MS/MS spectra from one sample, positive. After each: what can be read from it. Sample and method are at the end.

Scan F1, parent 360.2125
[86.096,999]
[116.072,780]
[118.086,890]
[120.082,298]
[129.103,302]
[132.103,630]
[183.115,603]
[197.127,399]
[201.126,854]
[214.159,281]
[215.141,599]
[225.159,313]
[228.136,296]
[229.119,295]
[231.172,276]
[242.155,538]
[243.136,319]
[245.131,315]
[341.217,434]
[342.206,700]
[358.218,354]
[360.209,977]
Formula candidates: C16H30N3O6+ (score 0.30, explains 86%). Precursor loses C5H7NO3 to 231.172. Low-mass fragments fit 120.082 C8H10N+, 118.086 C5H12NO2+, 116.072 C5H10NO2+, 86.096 C5H12N+. RT = 2.2 min

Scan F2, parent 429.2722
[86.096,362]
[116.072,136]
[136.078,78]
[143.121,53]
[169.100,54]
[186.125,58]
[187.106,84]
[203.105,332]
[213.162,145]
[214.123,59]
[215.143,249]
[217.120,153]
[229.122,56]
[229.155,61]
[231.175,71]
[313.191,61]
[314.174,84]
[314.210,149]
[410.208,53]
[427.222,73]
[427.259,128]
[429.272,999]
The ion is C20H37N4O6+. A better scan would help confirm this. Estimated probability 0.97. RT = 2.3 min.
Fragment ions: 86.096 C5H12N+ | 116.072 C5H10NO2+ | 136.078 C8H10NO+ | 186.125 C8H16N3O2+ | 203.105 C8H15N2O4+ | 213.162 C11H21N2O2+ | 214.123 C14H16NO+ | 217.120 C9H17N2O4+ | 229.155 C11H21N2O3+ | 231.175 C16H23O+ | 314.210 C15H28N3O4+ | 429.272 C20H37N4O6+ (precursor)

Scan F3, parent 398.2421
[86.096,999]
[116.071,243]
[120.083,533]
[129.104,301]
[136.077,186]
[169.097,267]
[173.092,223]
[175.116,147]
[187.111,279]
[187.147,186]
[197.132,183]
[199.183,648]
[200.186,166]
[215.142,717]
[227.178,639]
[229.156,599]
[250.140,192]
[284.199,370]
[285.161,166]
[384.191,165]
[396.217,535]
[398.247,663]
Low-mass fragments fit 116.071 C5H10NO2+, 86.096 C5H12N+. RT = 2.3 min

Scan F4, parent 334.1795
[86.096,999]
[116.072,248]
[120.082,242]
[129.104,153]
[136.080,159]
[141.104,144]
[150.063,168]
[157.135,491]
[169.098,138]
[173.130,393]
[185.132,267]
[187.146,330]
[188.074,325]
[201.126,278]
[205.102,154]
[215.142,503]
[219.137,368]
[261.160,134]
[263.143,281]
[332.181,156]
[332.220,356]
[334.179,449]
[M+H]+ of C17H23N3O4; a weak lead is Ala-Pro-Phe, CC(N)C(=O)N1CCCC1C(=O)NC(Cc1ccccc1)C(=O)O or something close to it. A better scan would help confirm this. Estimated probability 0.61. RT = 2.3 min.
Chance of each structure for C17H23N3O4 [M+H]+: 0.61 Ala-Pro-Phe, CC(N)C(=O)N1CCCC1C(=O)NC(Cc1ccccc1)C(=O)O | 0.39 none of these
Fragment ions: 86.096 C5H12N+ | 116.072 C5H10NO2+ | 120.082 C8H10N+ | 129.104 C6H13N2O+ | 141.104 C7H13N2O+ | 157.135 C8H17N2O+ | 169.098 C8H13N2O2+ | 173.130 C8H17N2O2+ | 187.146 C9H19N2O2+ | 201.126 C9H17N2O3+ | 205.102 C16H13+ | 215.142 C10H19N2O3+ | 261.160 C15H21N2O2+ loss of C2H3NO2 | 334.179 C17H24N3O4+ (precursor)

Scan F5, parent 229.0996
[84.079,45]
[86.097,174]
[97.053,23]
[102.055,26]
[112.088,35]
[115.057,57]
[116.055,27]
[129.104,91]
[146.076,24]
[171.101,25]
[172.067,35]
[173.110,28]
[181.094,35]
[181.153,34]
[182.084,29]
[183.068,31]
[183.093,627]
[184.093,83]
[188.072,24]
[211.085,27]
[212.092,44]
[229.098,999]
[M+H]+ of C13H12N2O2; best candidate, uncertain: CC1=NC(C(=O)O)Cc2c1[nH]c1ccccc21. A better scan would help confirm this. Estimated probability 0.67. RT = 2.3 min.
Chance of each structure for C13H12N2O2 [M+H]+: 0.67 CC1=NC(C(=O)O)Cc2c1[nH]c1ccccc21 | 0.33 none of these
Fragment ions: 102.055 C4H8NO2+ | 183.093 C12H11N2+ loss of CH2O2 | 229.098 C13H13N2O2+ (precursor)

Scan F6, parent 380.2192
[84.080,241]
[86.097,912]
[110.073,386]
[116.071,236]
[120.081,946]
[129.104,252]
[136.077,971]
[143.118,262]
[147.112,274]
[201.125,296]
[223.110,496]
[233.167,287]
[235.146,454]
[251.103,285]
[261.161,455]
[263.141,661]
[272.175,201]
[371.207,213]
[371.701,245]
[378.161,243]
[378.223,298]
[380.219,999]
Best ion formula, uncertain: C19H30N3O5+. A better scan would help confirm this. Estimated probability 0.88. RT = 2.3 min.
Chance of each structure for C19H29N3O5 [M+H]+: 0.11 Leu-Phe-Thr, CC(C)CC(N)C(=O)NC(Cc1ccccc1)C(=O)NC(C(=O)O)C(C)O | 0.06 Ile-Phe-Thr, CCC(C)C(N)C(=O)NC(Cc1ccccc1)C(=O)NC(C(=O)O)C(C)O | 0.06 Phe-Ile-Thr, CCC(C)C(NC(=O)C(N)Cc1ccccc1)C(=O)NC(C(=O)O)C(C)O | 0.04 Leu-Thr-Phe, CC(C)CC(N)C(=O)NC(C(=O)NC(Cc1ccccc1)C(=O)O)C(C)O | 0.73 none of these
Fragment ions: 84.080 C5H10N+ | 86.097 C5H12N+ | 116.071 C5H10NO2+ | 120.081 C8H10N+ | 129.104 C6H13N2O+ | 136.077 C8H10NO+ | 143.118 C7H15N2O+ | 147.112 C6H15N2O2+ | 201.125 C9H17N2O3+ | 223.110 C11H15N2O3+ | 233.167 C14H21N2O+ | 235.146 C13H19N2O2+ | 251.103 C12H15N2O4+ | 261.161 C15H21N2O2+ | 263.141 C14H19N2O3+ | 380.219 C19H30N3O5+ (precursor)

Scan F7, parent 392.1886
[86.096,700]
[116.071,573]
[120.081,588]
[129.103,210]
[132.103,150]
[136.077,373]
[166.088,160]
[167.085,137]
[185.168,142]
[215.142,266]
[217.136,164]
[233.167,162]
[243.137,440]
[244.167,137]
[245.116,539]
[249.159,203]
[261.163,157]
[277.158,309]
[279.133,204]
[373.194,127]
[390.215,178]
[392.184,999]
Best ion formula, uncertain: C16H30N3O6S+. Estimated probability 0.56. RT = 2.4 min.
Fragment ions: 86.096 C5H12N+ | 116.071 C5H10NO2+ | 120.081 C8H10N+ | 129.103 C6H13N2O+ | 132.103 C6H14NO2+ | 136.077 C8H10NO+ | 166.088 C9H12NO2+ | 167.085 C5H15N2O2S+ | 217.136 C13H17N2O+ | 233.167 C14H21N2O+ | 243.137 C11H19N2O4+ | 244.167 C11H22N3O3+ | 279.133 C14H19N2O4+ | 392.184 C16H30N3O6S+ (precursor)

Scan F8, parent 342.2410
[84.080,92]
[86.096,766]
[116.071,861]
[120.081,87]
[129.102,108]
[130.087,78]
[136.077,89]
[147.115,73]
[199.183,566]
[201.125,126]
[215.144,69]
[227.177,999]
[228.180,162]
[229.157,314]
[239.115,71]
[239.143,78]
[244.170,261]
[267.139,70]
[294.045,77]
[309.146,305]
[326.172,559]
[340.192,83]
Best ion formula, uncertain: C17H32N3O4+. Estimated probability 0.59. RT = 2.4 min.
Chance of each structure for C17H31N3O4 [M+H]+: 0.15 Leu-Ile-Pro, CCC(C)C(NC(=O)C(N)CC(C)C)C(=O)N1CCCC1C(=O)O | 0.14 Leu-Leu-Pro, CC(C)CC(N)C(=O)NC(CC(C)C)C(=O)N1CCCC1C(=O)O | 0.13 Ile-Leu-Pro, CCC(C)C(N)C(=O)NC(CC(C)C)C(=O)N1CCCC1C(=O)O | 0.11 Ile-Ile-Pro, CCC(C)C(N)C(=O)NC(C(=O)N1CCCC1C(=O)O)C(C)CC | 0.47 none of these
Fragment ions: 84.080 C5H10N+ | 86.096 C5H12N+ | 116.071 C5H10NO2+ | 120.081 C8H10N+ | 129.102 C6H13N2O+ | 130.087 C6H12NO2+ | 136.077 C8H10NO+ | 147.115 C6H15N2O2+ | 199.183 C11H23N2O+ | 201.125 C9H17N2O3+ | 215.144 C15H19O+ | 227.177 C12H23N2O2+ | 229.157 C11H21N2O3+ | 244.170 C16H22NO+ loss of CH10N2O3

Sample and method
Sample origin: Mus musculus
MS platform: maXis
Antibiotics: none
Strain: C57Bl/6
Time: 11 months
Extract: ethanol-water (9:1)
Method: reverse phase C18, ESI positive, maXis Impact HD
Health: obese, CD8KO
Treatment: high-fat diet
Material: feces
Genotype: Cd8a knockout
Project: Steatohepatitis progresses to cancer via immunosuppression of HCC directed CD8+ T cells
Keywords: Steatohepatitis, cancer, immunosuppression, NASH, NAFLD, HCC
